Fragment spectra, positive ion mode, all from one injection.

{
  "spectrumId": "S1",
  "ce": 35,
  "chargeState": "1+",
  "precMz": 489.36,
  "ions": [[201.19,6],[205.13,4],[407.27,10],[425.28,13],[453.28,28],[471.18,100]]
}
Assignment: Best ion formula, uncertain: C30H49O5+. The call may need more than this one scan. RT 4848 s.

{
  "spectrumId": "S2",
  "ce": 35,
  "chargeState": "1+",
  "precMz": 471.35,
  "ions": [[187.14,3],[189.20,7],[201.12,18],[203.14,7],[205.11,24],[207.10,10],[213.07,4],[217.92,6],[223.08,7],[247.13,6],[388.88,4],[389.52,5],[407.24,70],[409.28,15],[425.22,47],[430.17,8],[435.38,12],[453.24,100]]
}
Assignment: Best ion formula, uncertain: C30H47O4+. The call may need more than this one scan. RT 4849 s.

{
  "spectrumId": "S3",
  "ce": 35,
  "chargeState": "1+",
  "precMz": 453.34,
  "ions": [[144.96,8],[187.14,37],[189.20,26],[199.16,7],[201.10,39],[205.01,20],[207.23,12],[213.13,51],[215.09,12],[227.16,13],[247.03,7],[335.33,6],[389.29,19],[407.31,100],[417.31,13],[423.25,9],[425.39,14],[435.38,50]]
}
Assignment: Best ion formula, uncertain: C30H45O3+. The call may need more than this one scan. RT 4849 s.

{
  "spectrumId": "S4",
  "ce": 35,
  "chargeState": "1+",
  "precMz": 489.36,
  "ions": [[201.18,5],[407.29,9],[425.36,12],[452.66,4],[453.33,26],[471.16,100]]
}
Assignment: Best ion formula, uncertain: C30H49O5+. The call may need more than this one scan. RT 4853 s.

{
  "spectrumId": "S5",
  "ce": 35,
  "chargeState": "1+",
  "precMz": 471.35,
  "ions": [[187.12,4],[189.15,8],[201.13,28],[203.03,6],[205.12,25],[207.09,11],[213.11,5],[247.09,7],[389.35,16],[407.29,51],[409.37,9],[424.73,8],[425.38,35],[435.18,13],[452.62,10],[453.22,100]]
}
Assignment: Best ion formula, uncertain: C30H47O4+. The call may need more than this one scan. RT 4853 s.

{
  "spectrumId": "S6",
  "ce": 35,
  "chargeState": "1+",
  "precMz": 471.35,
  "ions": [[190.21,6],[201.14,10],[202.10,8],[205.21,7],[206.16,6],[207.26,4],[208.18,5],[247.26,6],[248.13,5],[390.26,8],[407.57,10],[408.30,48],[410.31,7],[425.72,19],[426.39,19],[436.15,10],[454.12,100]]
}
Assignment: Best ion formula, uncertain: C30H47O4+. The call may need more than this one scan. RT 4854 s.

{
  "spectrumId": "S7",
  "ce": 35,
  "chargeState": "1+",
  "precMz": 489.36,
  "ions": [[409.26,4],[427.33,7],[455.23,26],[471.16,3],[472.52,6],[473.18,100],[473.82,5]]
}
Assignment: Best ion formula, uncertain: C30H49O5+. The call may need more than this one scan. RT 4854 s.

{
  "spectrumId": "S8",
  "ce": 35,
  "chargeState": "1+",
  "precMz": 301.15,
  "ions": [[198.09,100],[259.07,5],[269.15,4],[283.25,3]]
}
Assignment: Best ion formula, uncertain: C17H21N2O3+. The call may need more than this one scan. RT 4859 s.

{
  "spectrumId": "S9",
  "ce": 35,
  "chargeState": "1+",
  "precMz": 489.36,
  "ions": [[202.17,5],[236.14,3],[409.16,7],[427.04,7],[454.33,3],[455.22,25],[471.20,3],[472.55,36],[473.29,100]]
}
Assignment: Best ion formula, uncertain: C30H49O5+. The call may need more than this one scan. RT 4859 s.

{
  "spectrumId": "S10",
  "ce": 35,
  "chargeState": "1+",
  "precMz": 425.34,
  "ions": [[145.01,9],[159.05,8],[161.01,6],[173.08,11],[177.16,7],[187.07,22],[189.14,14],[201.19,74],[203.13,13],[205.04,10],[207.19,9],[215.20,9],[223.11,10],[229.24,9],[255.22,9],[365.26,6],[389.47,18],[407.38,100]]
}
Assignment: Best ion formula, uncertain: C29H45O2+. The call may need more than this one scan. RT 4859 s.

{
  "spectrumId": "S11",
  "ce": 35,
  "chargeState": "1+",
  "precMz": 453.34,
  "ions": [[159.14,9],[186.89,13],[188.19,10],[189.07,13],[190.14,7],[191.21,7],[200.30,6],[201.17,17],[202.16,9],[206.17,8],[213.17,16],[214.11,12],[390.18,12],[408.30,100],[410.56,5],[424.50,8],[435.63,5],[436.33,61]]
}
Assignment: Best ion formula, uncertain: C30H45O3+. The call may need more than this one scan. RT 4864 s.

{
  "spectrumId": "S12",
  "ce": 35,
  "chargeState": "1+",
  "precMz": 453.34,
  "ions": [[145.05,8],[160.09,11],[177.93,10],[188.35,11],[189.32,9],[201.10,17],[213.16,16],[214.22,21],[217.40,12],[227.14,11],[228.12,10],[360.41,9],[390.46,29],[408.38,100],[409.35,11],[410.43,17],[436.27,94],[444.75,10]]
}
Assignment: Best ion formula, uncertain: C30H45O3+. The call may need more than this one scan. RT 4868 s.

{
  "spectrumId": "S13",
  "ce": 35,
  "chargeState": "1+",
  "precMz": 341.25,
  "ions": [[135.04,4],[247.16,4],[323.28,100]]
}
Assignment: Best ion formula, uncertain: C23H33O2+. The call may need more than this one scan. RT 4868 s.

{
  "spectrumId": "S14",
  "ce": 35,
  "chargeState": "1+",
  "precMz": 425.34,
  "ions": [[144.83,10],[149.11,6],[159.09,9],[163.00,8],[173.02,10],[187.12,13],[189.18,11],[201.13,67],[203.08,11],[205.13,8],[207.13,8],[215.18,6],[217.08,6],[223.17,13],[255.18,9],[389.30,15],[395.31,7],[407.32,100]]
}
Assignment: Best ion formula, uncertain: C29H45O2+. The call may need more than this one scan. RT 4869 s.

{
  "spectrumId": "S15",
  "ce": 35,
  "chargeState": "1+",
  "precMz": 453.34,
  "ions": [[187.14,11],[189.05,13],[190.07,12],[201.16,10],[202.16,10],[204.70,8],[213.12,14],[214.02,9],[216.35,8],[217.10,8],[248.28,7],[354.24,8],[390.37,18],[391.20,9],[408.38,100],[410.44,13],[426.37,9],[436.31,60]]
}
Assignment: Best ion formula, uncertain: C30H45O3+. The call may need more than this one scan. RT 4873 s.

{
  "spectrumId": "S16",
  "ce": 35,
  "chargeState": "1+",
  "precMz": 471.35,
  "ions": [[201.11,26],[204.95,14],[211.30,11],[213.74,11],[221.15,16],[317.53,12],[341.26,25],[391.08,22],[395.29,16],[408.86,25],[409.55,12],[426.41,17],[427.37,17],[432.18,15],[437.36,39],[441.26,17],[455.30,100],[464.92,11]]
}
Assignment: Best ion formula, uncertain: C30H47O4+. The call may need more than this one scan. RT 4873 s.

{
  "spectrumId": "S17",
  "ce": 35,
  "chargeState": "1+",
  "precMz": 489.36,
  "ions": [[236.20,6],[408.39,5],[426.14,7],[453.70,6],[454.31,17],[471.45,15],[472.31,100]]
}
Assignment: Best ion formula, uncertain: C30H49O5+. The call may need more than this one scan. RT 4876 s.

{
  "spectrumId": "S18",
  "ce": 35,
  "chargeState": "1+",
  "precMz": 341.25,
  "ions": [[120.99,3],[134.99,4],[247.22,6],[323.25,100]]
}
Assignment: Best ion formula, uncertain: C23H33O2+. The call may need more than this one scan. RT 4877 s.

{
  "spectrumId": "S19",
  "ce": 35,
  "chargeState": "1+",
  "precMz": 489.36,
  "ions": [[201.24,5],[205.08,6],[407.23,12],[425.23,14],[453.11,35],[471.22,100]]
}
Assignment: Best ion formula, uncertain: C30H49O5+. The call may need more than this one scan. RT 4880 s.

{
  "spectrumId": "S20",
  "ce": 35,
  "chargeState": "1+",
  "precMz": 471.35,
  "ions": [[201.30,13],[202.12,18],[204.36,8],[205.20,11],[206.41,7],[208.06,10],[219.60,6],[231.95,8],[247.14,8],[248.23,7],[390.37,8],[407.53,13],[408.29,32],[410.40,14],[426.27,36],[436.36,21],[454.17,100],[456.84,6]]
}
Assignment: Best ion formula, uncertain: C30H47O4+. The call may need more than this one scan. RT 4880 s.

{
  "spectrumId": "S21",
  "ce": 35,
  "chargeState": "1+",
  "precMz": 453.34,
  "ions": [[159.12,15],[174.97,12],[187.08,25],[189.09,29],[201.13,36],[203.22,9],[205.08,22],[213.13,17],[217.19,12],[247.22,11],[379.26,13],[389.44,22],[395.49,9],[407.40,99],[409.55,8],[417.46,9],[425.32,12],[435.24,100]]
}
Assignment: Best ion formula, uncertain: C30H45O3+. The call may need more than this one scan. RT 4881 s.

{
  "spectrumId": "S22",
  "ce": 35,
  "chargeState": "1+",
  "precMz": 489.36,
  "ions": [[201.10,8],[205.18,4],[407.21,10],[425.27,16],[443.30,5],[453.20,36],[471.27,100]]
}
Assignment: Best ion formula, uncertain: C30H49O5+. The call may need more than this one scan. RT 4883 s.

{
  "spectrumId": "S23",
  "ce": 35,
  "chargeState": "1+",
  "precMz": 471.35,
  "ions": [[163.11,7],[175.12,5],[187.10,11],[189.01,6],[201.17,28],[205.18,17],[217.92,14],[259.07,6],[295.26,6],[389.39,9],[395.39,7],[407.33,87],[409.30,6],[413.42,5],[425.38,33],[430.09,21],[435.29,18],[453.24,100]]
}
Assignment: Best ion formula, uncertain: C30H47O4+. The call may need more than this one scan. RT 4883 s.

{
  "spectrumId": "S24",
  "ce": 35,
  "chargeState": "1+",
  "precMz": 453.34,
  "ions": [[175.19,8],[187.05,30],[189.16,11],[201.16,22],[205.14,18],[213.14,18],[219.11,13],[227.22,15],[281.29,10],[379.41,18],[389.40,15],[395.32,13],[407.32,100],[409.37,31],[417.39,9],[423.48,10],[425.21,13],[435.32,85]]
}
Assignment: Best ion formula, uncertain: C30H45O3+. The call may need more than this one scan. RT 4884 s.

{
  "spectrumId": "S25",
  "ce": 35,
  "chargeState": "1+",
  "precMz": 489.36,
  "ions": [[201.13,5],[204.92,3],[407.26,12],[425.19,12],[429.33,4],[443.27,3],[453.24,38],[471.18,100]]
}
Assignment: Best ion formula, uncertain: C30H49O5+. The call may need more than this one scan. RT 4886 s.

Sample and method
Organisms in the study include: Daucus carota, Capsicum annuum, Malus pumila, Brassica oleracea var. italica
Mass spectrometer: LTQ-FT (Thermo Fisher Scientific)
Sample metadata: organism: Fragaria x ananassa; tissue: fruit; isolate: KDRI2022_SE62_KP015
Study: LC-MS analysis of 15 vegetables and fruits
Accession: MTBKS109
